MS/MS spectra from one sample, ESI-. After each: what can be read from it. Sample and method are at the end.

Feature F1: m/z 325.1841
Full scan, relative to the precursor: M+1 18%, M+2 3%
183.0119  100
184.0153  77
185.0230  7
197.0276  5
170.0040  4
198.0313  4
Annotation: Ion C18H29O3S-, likely [M-H]- of C18H30O3S; structure open. Class: Benzene and substituted derivatives. This scan alone may not settle the call. Estimated probability 0.92. Retention time: 0.9 min. CE 35.
Chance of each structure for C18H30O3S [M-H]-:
- 4-dodecan-3-ylbenzenesulfonic acid, CCCCCCCCCC(CC)c1ccc(S(=O)(=O)O)cc1, p=7%
- Dodecylbenzenesulfonic acid, CCCCCCCCCCCCc1ccc(S(=O)(=O)O)cc1, p=6%
- 4-dodecan-2-ylbenzenesulfonic acid, CCCCCCCCCCC(C)c1ccc(S(=O)(=O)O)cc1, p=5%
- none of these, p=82%
Annotated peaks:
- 183.0119 C8H7O3S-
- 197.0276 C9H9O3S-

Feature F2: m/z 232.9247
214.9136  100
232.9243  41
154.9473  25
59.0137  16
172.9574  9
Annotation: Likely inorganic or metal-containing ion. Estimated probability 0.80. Retention time: 0.8 min. CE 35.

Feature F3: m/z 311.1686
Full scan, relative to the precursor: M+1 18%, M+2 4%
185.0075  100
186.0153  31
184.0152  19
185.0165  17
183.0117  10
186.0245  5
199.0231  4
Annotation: Ion formula C17H27O3S-; adduct and structure open. This scan alone may not settle the call. Some main peaks are unassigned, so the spectrum may be mixed. Retention time: 1.0 min. CE 35.

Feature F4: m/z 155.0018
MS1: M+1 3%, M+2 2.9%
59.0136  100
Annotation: Tentative composition C3H7O5S-. The call may need more than this one scan. Estimated probability 0.84. Retention time: 0.9 min. CE 35.
Chance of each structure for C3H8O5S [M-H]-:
- LLQ, O=S(=O)(O)CC(O)CO, p=45%
- 2,2-dihydroxypropane-1-sulfonic acid, CC(O)(O)CS(=O)(=O)O, p=3%
- none of these, p=52%
Annotated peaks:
- 59.0136 C2H3O2-

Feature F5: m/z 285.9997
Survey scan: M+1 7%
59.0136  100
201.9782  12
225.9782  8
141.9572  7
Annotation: Small ions: 59.0136 C2H3O2-. Formula candidates: C5H10N3O7P2- (score 0.12, explains 74%). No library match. Retention time: 0.8 min. CE 35.

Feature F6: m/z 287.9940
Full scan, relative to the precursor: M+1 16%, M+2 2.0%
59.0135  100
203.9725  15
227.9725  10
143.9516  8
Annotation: Small ions: 59.0135 C2H3O2-. Formula candidates: C8H8N3O5P2- (score 0.10, explains 96%); C8H6N3O7S- (score 0.08, explains 96%). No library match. Retention time: 0.8 min. CE 35.

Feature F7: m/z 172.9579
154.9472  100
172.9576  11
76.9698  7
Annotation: Likely inorganic or metal-containing ion. Estimated probability 0.80. Retention time: 0.8 min. CE 35.

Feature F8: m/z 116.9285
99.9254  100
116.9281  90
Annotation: Likely inorganic or metal-containing ion. This scan alone may not settle the call. Estimated probability 0.78. Retention time: 0.9 min. CE 35.

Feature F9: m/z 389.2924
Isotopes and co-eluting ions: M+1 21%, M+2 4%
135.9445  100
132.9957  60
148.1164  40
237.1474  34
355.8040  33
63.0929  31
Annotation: Tentative composition C21H41O6-. This scan alone may not settle the call. Some main peaks are unassigned, so the spectrum may be mixed. Retention time: 0.9 min. CE 35.

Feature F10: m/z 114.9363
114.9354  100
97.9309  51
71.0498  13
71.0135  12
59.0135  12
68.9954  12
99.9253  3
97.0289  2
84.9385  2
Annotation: Formula: undetermined. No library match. The spectrum may be mixed. Retention time: 0.8 min. CE 35.

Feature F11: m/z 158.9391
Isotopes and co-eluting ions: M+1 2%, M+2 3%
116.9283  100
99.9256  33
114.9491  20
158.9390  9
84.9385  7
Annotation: Likely inorganic or metal-containing ion. Estimated probability 0.80. Retention time: 0.9 min. CE 35.

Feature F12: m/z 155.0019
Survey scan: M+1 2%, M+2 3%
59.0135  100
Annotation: Tentative composition C3H7O5S-. The call may need more than this one scan. Estimated probability 0.84. Retention time: 0.8 min. CE 35.
Chance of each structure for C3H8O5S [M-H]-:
- LLQ, O=S(=O)(O)CC(O)CO, p=45%
- 2,2-dihydroxypropane-1-sulfonic acid, CC(O)(O)CS(=O)(=O)O, p=3%
- none of these, p=52%
Annotated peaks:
- 59.0135 C2H3O2-

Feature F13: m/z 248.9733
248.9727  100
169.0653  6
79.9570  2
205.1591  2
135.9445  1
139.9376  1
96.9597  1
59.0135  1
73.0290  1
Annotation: Formula: undetermined. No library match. Retention time: 1.0 min. CE 35.

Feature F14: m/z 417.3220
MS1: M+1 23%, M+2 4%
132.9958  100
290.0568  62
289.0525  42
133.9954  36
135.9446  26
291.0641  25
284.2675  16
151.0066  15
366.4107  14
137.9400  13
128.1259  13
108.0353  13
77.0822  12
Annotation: Tentative composition C23H45O6-. This scan alone may not settle the call. Some main peaks are unassigned, so the spectrum may be mixed. Retention time: 0.9 min. CE 35.

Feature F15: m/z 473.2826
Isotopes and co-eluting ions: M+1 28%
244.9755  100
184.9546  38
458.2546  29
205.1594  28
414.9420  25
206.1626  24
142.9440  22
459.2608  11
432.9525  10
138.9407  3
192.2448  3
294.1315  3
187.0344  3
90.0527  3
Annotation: Ion C28H42O4P-, likely [M-H]- of C28H43O4P; structure open. Some main peaks are unassigned, so the spectrum may be mixed. Retention time: 0.8 min. CE 35.

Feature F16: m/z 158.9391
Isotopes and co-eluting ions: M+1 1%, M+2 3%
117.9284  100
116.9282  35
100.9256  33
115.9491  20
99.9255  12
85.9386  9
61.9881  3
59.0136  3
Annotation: Likely inorganic or metal-containing ion. Estimated probability 0.80. Retention time: 0.9 min. CE 35.

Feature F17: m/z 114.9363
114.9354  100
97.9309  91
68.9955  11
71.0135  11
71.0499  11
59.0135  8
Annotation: Formula: undetermined. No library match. The spectrum may be mixed. Retention time: 0.9 min. CE 35.

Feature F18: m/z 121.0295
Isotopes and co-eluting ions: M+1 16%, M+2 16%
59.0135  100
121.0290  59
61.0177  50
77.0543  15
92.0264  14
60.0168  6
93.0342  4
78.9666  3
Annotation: Ion C7H5O2-, likely [M-H]- of C7H6O2; structure open. Retention time: 0.8 min. CE 35.

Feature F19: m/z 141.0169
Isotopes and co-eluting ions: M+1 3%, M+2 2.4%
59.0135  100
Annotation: Ion C4H6NaO4-, likely [M+Na-2H]- of C4H8O4; structure open. This ion alone may not settle the call. Estimated probability 0.83. Retention time: 0.8 min. CE 35.
Annotated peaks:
- 59.0135 C2H3O2-

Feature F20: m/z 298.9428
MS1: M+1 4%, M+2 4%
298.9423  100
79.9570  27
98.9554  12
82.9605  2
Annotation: Likely inorganic or metal-containing ion. Estimated probability 0.80. Retention time: 0.8 min. CE 35.

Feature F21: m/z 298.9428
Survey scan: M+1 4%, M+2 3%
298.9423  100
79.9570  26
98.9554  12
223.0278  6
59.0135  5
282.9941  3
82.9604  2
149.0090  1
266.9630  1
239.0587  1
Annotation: Likely inorganic or metal-containing ion. Estimated probability 0.80. Retention time: 0.9 min. CE 35.

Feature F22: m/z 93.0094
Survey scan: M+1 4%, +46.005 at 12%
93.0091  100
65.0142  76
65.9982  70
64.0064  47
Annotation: [M-H]- of C4H2N2O; best candidate, uncertain: 2-(hydroxymethylidene)propanedinitrile, N#CC(C#N)=CO. Estimated probability 0.52. Retention time: 0.8 min. CE 35.
Chance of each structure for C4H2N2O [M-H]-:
- 2-(hydroxymethylidene)propanedinitrile, N#CC(C#N)=CO, p=52%
- none of these, p=48%
Annotated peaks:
- 64.0064 C3N2-•
- 65.0142 C3HN2-
- 65.9982 C3NO-
- 93.0091 precursor

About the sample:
Sample origin: Homo sapiens
MS platform: Thermo Orbitrap Fusion Lumos Tribrid
Preparation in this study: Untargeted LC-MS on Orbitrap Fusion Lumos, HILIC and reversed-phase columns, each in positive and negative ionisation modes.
Run details: material: pre-infusion CD19 CAR-T cells; clinical group: leukemia; method: HILIC negative mode; outcome: Short term responders; sample source: CAR-T cells
Study: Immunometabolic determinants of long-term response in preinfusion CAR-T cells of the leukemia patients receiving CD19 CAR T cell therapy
